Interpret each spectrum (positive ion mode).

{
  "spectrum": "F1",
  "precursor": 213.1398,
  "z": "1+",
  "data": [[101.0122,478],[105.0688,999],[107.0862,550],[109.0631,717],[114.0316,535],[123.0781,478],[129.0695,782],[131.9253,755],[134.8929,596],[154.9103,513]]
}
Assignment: Fragments with one fitting formula: 129.0695 C10H9+. No formula scored well. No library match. Retention time: 1397 s.

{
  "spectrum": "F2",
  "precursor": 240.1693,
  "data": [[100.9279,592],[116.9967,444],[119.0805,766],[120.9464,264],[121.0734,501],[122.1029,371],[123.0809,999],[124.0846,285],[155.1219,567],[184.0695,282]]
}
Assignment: No formula scored well. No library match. Retention time: 1323 s.

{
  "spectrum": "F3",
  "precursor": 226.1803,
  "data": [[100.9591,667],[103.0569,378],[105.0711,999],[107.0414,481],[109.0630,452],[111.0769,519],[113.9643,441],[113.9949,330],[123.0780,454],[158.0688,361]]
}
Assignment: Tentative composition C13H24NO2+. Another ion of the same compound would help confirm this. Some main peaks are unassigned, so the spectrum may be mixed. Retention time: 1449 s.

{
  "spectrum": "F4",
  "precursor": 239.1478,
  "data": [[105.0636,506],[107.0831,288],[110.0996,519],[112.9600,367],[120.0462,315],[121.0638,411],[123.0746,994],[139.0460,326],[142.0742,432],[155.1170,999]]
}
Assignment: No formula scored well. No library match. Retention time: 1435 s.

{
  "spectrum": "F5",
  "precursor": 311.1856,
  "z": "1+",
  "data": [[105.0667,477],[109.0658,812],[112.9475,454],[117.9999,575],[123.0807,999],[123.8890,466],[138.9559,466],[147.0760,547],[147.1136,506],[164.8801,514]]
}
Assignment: Tentative composition C17H27O5+. Some main peaks are unassigned, so the spectrum may be mixed. Retention time: 1334 s.

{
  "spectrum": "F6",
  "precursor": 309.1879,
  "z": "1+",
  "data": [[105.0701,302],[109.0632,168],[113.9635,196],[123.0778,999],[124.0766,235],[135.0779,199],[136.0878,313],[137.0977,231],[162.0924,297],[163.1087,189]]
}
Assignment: Fragments with one fitting formula: 105.0701 C8H9+. No formula scored well. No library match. Retention time: 1525 s.

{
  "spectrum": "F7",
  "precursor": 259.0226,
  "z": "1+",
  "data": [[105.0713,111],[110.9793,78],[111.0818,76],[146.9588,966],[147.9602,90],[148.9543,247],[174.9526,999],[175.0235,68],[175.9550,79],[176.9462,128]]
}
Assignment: Reads as inorganic or metal-containing ion. Retention time: 1344 s.

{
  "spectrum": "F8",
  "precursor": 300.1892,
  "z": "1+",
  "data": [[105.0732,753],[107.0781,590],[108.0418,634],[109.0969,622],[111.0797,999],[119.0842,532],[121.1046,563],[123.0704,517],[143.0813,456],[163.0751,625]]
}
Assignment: No formula scored well. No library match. Retention time: 1408 s.

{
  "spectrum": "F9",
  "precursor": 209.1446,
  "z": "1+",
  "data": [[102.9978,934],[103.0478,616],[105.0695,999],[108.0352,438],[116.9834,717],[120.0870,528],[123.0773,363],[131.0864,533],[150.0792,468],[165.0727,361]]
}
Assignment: No formula scored well. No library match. Retention time: 1540 s.

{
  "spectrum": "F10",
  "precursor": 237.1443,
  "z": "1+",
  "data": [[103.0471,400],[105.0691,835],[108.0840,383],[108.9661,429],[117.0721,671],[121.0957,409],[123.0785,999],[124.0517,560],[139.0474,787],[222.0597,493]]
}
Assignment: No formula scored well. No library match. Retention time: 1288 s.

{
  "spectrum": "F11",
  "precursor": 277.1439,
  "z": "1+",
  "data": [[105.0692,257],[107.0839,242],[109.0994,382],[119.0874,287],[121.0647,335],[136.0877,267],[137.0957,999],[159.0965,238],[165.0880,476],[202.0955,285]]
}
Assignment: Tentative composition C16H21O4+. Some main peaks are unassigned, so the spectrum may be mixed. Retention time: 1474 s.

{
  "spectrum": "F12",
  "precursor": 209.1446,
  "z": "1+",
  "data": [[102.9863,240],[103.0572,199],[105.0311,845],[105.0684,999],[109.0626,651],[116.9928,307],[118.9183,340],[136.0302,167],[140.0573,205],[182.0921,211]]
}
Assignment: No formula scored well. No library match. Retention time: 1460 s.

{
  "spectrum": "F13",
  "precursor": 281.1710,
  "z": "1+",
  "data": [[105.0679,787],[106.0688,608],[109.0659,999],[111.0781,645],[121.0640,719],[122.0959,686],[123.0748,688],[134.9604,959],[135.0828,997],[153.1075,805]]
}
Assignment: No formula scored well. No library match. Retention time: 1379 s.

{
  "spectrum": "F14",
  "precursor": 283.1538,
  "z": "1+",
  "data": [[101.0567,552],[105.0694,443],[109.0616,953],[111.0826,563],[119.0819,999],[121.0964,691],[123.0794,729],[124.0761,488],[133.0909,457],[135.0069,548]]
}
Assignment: Tentative composition C15H23O5+. Some main peaks are unassigned, so the spectrum may be mixed. Retention time: 1270 s.

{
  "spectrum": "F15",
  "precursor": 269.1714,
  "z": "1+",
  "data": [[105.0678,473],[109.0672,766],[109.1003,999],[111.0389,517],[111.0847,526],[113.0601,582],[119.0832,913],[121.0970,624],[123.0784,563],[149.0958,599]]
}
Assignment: Fragments with one fitting formula: 121.0970 C4H13N2O2+. No formula scored well. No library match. Retention time: 1325 s.

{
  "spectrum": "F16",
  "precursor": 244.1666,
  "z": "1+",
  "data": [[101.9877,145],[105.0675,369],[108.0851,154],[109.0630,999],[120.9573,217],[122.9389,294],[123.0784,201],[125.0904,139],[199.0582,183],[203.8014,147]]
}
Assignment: No formula scored well. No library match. Retention time: 1424 s.

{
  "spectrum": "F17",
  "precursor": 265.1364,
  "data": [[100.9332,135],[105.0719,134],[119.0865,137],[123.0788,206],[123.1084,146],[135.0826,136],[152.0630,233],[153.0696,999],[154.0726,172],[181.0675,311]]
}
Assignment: No formula scored well. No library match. Retention time: 1503 s.

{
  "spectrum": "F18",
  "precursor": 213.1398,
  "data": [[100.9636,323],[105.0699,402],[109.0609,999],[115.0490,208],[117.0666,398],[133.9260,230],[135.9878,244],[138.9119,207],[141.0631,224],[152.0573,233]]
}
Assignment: Fragments with one fitting formula: 105.0699 C8H9+. No formula scored well. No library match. Retention time: 1282 s.

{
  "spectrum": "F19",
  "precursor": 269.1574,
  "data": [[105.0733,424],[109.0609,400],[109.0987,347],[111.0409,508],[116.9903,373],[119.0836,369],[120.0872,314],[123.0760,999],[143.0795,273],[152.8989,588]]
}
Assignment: No formula scored well. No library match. Retention time: 1377 s.

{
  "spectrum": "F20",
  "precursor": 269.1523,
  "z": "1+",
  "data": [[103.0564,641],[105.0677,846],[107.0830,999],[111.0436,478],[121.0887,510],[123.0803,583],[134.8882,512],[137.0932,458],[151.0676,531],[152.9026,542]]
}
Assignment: Fragments with one fitting formula: 111.0436 C6H7O2+. No formula scored well. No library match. Retention time: 1380 s.

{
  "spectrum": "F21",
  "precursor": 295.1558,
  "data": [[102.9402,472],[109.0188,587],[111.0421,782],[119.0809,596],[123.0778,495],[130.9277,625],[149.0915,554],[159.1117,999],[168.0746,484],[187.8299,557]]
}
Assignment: No formula scored well. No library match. Retention time: 1480 s.

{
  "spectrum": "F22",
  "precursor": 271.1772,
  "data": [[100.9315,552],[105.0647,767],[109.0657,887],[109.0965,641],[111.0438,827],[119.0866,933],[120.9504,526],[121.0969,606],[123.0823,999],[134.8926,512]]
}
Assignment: Fragments with one fitting formula: 121.0969 C4H13N2O2+. No formula scored well. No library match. Retention time: 1291 s.

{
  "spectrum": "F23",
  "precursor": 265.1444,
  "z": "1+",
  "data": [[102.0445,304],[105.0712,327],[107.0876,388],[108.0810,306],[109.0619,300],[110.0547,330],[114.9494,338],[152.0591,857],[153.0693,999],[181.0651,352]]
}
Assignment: Fragments with one fitting formula: 108.0810 C7H10N+. No formula scored well. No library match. Retention time: 1430 s.

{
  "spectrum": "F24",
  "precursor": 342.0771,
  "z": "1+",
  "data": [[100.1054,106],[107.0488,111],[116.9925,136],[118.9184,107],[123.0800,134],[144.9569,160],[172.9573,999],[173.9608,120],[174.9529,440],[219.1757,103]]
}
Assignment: Tentative composition C15H18Cl2N3O2+. Some main peaks are unassigned, so the spectrum may be mixed. Retention time: 1479 s.

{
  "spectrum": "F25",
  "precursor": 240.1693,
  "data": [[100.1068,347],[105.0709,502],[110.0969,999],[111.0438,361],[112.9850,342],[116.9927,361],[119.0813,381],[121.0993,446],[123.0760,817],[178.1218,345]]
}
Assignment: Fragments with one fitting formula: 119.0813 C4H11N2O2+, 111.0438 C6H7O2+, 110.0969 C7H12N+. No formula scored well. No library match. Retention time: 1470 s.

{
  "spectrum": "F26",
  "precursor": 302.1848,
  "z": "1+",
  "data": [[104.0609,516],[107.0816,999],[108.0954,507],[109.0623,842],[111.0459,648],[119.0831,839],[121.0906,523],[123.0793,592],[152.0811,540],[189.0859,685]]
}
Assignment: Fragments with one fitting formula: 107.0816 C3H11N2O2+. No formula scored well. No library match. Retention time: 1512 s.

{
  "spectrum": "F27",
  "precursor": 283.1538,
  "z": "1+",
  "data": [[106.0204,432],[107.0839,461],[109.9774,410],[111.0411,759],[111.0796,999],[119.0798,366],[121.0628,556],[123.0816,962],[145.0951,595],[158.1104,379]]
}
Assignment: Tentative composition C15H23O5+. Some main peaks are unassigned, so the spectrum may be mixed. Retention time: 1520 s.

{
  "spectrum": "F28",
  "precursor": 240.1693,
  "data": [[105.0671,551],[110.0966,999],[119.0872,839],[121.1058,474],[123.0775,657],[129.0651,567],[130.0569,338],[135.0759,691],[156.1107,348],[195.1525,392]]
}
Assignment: Fragments with one fitting formula: 110.0966 C7H12N+. No formula scored well. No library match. Retention time: 1521 s.

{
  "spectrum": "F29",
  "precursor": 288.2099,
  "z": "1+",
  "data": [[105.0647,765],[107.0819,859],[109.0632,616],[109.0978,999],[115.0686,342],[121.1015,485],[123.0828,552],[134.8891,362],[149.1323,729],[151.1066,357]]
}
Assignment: No formula scored well. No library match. Retention time: 1411 s.

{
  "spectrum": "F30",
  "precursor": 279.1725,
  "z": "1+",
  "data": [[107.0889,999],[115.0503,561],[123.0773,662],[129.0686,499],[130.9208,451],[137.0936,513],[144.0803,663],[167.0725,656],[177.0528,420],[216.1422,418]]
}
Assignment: No formula scored well. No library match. Retention time: 1314 s.

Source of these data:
Acquired on: 6530 QTOF/MS
Run type: blank
Data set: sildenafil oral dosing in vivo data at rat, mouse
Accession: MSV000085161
